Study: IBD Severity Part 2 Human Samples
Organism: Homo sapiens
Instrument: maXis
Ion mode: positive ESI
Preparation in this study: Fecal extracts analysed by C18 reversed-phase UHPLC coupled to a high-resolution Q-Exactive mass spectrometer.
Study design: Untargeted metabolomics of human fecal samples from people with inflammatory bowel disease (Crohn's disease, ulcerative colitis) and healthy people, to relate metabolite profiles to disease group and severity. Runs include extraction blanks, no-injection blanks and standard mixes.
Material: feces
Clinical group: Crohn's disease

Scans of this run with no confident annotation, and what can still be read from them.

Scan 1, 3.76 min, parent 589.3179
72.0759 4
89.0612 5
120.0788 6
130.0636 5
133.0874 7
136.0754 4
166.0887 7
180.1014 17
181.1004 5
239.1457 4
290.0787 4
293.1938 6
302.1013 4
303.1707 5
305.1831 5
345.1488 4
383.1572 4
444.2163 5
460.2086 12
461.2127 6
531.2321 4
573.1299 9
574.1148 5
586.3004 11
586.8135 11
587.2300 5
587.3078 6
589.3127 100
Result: Small ions: 136.0754 C8H10NO+, 130.0636 C9H8N+. Formula: undetermined. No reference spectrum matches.

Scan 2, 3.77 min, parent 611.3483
126.0915 2
166.0853 3
180.1002 8 C10H14NO2+
343.1632 8 C19H23N2O4+
344.1712 12 C19H24N2O4+•
345.1803 59 C19H25N2O4+
346.1855 15
468.2473 3
470.2657 73 C31H36NO3+
471.2684 27
472.2704 4
486.2592 58
487.2626 19
488.2673 4
608.3124 4
609.3270 7
611.3427 100 C33H47N4O7+ (precursor)
Result: Ion formula probably C33H47N4O7+. This scan alone may not settle the call. (p = 0.70)

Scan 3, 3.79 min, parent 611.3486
124.0739 4
126.0906 3
142.0852 4
180.1023 6
344.1719 4
345.1808 67 C22H23N3O+•
346.1834 14
470.2647 97 C31H36NO3+
471.2686 29
472.2710 6
486.2592 71
487.2634 18
488.2646 4
609.3224 4
611.3430 100 C33H47N4O7+ (precursor)
Result: Ion formula probably C33H47N4O7+. This scan alone may not settle the call. (p = 0.68)

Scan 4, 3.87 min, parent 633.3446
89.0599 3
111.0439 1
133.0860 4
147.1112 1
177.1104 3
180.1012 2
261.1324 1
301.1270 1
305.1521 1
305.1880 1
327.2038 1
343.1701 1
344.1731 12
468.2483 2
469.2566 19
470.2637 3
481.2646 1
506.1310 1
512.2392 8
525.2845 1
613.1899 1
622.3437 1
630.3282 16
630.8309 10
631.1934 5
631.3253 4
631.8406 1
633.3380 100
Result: Small ions: 147.1112 C6H15N2O2+, 111.0439 C6H7O2+, 89.0599 C4H9O2+. Formula: undetermined. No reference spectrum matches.

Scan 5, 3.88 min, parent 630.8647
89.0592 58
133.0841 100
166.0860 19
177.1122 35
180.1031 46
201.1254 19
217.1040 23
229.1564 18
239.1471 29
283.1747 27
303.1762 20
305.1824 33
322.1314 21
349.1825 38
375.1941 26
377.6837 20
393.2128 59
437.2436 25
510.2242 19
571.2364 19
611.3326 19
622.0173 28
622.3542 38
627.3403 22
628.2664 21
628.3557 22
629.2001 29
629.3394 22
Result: Small ions: 166.0860 C9H12NO2+, 89.0592 C4H9O2+. Formula: undetermined. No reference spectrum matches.

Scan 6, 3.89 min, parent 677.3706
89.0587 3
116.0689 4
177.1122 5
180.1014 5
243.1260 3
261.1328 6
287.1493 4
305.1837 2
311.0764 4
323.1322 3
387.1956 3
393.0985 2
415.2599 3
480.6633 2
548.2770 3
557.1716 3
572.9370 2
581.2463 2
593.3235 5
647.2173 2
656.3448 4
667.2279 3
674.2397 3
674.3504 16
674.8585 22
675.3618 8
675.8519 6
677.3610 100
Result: Small ions: 89.0587 C4H9O2+. Formula: undetermined. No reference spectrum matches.

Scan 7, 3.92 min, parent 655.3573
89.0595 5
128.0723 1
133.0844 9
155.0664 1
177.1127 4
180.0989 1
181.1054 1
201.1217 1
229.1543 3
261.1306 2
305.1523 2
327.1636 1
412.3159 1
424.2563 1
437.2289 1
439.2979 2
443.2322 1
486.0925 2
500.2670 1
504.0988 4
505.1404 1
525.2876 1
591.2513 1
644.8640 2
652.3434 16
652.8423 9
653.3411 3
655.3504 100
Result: Small ions: 89.0595 C4H9O2+. Formula: undetermined. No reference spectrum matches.

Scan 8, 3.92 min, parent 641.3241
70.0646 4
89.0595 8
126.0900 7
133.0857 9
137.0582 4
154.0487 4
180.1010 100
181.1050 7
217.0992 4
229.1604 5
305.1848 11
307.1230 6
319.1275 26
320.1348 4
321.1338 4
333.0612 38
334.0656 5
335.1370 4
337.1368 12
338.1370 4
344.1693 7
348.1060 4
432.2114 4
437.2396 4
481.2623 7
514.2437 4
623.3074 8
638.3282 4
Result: Small ions: 133.0857 C6H13O3+, 89.0595 C4H9O2+. Formula: undetermined. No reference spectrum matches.

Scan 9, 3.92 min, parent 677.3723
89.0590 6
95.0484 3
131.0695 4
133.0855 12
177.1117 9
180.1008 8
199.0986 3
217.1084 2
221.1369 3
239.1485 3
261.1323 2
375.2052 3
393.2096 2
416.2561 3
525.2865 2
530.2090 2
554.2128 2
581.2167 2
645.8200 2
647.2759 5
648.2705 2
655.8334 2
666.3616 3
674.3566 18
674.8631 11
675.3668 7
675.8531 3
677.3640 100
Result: Small ions: 133.0855 C6H13O3+, 131.0695 C6H11O3+, 89.0590 C4H9O2+. Formula: undetermined. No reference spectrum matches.

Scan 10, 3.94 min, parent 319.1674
83.0858 9 C6H11+
93.0687 5 C7H9+
106.0641 24 C7H8N+
107.0680 4
108.0787 15
120.0781 3
122.0960 6 C8H12N+
123.0816 4
124.0733 10
126.0911 4 C7H12NO+
132.0798 7 C9H10N+
134.0590 42 C8H8NO+
135.0667 6
136.0743 34 C8H10NO+
148.0745 100 C9H10NO+
149.0791 18
150.0900 23 C9H12NO+
151.0928 4
166.0855 39 C9H12NO2+
167.0923 6
168.1010 11 C9H14NO2+
176.0677 13
177.0858 3
180.1000 6 C10H14NO2+
194.0793 27 C10H12NO3+
231.1507 4
235.0465 4
273.1573 3
Result: Likely formula C17H22N2O4 ([M+H]+, ion C17H23N2O4+). (p = 0.84)

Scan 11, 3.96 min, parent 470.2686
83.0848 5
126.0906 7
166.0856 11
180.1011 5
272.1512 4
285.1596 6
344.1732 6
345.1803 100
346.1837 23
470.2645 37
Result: Small ions: 126.0906 C7H12NO+, 83.0848 C6H11+. Formula: undetermined. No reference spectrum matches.

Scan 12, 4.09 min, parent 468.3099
70.0645 6 C4H8N+
86.0948 7
110.0722 9
111.0714 5
120.0807 11 C8H10N+
124.0765 11
130.0631 5
141.1002 5
156.0749 13 C6H10N3O2+
159.0936 8
168.0632 6
180.1001 100 C10H14NO2+
181.1080 6
220.0622 7
234.1128 5
267.0917 5
282.0937 6
303.1699 18
309.1801 5 C16H25N2O4+
344.1104 6
344.1775 8
345.1143 7
345.1794 16
346.1825 9
347.1543 10
422.3000 7 C23H40N3O4+ (CH2O2 lost)
466.2876 5
468.3054 22 C24H42N3O6+ (precursor)
Result: Likely formula C24H41N3O6 ([M+H]+, ion C24H42N3O6+). This scan alone may not settle the call. (p = 0.88)

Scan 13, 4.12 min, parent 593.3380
343.1649 49 C19H23N2O4+
344.1725 100 C22H22N3O+
345.1760 24
468.2488 26
469.2559 21 C28H37O6+
470.2601 8
593.3331 36 C33H45N4O6+ (precursor)
Result: Likely formula C33H44N4O6 ([M+H]+, ion C33H45N4O6+). (p = 0.88).
Structure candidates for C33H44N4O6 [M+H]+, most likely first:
  CCC1=C(C)C(=O)NC1CC1=NC(=Cc2[nH]c(CC3NC(=O)C(CC)C3C)c(C)c2CCC(=O)O)C(CCC(=O)O)=C1C (in silico), p=12%
  CCC=C(C)C(Cc1[nH]c(C=C2N=C(CC3NC(=O)C(C)=C3CC)C(C)=C2CCC(=O)O)c(CCC(=O)O)c1C)NC=O, p=4%
  none of these, p=84%

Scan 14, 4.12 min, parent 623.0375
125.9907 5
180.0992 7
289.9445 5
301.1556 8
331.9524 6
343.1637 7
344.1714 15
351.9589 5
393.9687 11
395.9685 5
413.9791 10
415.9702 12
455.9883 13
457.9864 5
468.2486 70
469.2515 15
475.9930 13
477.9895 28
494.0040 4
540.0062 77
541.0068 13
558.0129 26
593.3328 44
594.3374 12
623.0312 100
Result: Reads as inorganic or metal-containing ion. This scan alone may not settle the call. (p = 0.78)

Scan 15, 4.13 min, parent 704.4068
86.0955 9 C5H12N+
89.0593 6
133.0838 10
154.0461 7
180.1017 100 C10H14NO2+
181.1068 7
189.1285 5
270.1244 5
303.1787 14
305.1871 23 C22H25O+
345.2053 5
377.1049 6
400.2240 27 C27H30NO2+
432.1202 5
444.2328 7
475.3471 5
534.2666 6 C29H36N5O5+
544.1241 8
560.1638 5
579.1958 5
595.9537 5
618.1846 5
622.0416 7
631.2734 5
642.2678 5
643.2259 5
685.0401 5
702.2357 5
Result: Ion formula probably C39H54N5O7+. (p = 0.54)

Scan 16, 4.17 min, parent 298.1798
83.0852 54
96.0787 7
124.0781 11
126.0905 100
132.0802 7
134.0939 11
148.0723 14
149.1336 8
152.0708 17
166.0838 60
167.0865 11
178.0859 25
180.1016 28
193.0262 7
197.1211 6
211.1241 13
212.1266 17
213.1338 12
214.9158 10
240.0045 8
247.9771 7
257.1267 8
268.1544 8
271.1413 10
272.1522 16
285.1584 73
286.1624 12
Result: Small ions: 132.0802 C9H10N+, 126.0905 C7H12NO+, 83.0852 C6H11+. Formula: undetermined. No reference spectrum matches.

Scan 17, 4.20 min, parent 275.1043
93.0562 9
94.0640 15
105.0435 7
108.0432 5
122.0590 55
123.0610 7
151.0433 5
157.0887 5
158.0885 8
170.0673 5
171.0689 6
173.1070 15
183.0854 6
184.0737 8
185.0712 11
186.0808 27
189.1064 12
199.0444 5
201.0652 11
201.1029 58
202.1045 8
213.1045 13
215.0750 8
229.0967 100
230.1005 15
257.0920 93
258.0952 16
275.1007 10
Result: The ion is C14H15N2O4+. This scan alone may not settle the call.

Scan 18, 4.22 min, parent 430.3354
82.0652 3 C5H8N+
99.0430 2 C5H7O2+
100.0743 9 C5H10NO+
116.0707 2
121.1013 4 C9H13+
128.0697 55 C6H10NO2+
129.0739 6
133.1004 2
140.1060 6 C8H14NO+
145.1005 2
147.1121 3
156.1040 8
158.1194 3
159.1134 3
161.1314 19 C12H17+
162.1357 2
179.1011 2
180.1002 3 C10H14NO2+
187.1472 3 C14H19+
189.1661 2
199.1496 2
230.1399 2
255.2124 6
256.2190 2
273.2210 8 C19H29O+
324.0481 2
412.3247 4
430.3313 100 C27H44NO3+ (precursor)
Result: Likely formula C27H43NO3 ([M+H]+, ion C27H44NO3+). Likely class: Steroids and steroid derivatives. (p = 0.84)

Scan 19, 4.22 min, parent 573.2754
130.0643 77 C9H8N+
131.0680 10
166.0848 3
180.0999 7
301.1170 7 C16H17N2O4+
317.1124 22 C16H17N2O5+
318.1160 4
319.1278 11 C16H19N2O5+
320.1320 4
398.2068 4
408.1913 6
426.2033 23 C28H28NO3+
427.2043 6
444.2120 100
445.2149 19
446.2197 4
Result: Ion formula probably C32H37N4O6+. (p = 0.61)
